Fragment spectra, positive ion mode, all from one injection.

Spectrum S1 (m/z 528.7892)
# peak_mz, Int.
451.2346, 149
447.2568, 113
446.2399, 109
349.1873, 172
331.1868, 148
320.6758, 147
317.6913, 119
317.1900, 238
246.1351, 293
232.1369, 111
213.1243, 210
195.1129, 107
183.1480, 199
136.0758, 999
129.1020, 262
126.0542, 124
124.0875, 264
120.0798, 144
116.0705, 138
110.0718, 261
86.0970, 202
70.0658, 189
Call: By mass alone: 116.0705 C5H10NO2+, 86.0970 C5H12N+, 70.0658 C4H8N+. No confident formula. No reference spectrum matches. It comes off at 3.8 min.

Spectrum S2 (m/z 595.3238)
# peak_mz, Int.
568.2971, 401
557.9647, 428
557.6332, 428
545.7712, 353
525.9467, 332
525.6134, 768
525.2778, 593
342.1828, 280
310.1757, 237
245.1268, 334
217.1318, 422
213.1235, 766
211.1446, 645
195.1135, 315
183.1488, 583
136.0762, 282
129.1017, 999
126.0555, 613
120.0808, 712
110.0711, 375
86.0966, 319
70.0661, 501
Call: By mass alone: 120.0808 C8H10N+, 86.0966 C5H12N+, 70.0661 C4H8N+. No confident formula. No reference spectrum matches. It comes off at 3.7 min.

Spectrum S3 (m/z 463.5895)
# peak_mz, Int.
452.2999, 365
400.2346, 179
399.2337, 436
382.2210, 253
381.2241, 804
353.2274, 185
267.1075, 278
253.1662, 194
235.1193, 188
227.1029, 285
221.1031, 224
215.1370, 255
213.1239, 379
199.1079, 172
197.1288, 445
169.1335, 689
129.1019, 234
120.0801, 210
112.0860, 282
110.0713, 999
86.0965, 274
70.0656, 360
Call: By mass alone: 86.0965 C5H12N+, 70.0656 C4H8N+. No confident formula. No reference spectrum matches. It comes off at 3.7 min.

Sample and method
Source given for the study: food metagenome
Instrument: maXis
Sample: setting: solid material, frozen; method: C18 reverse phase UHPLC, ESI positive, Bruker maXis impact HD; material: Spleen_beef; extract: ethanol-water (19:1)
Dataset: GFOP - Food - Beverage - Data set 1
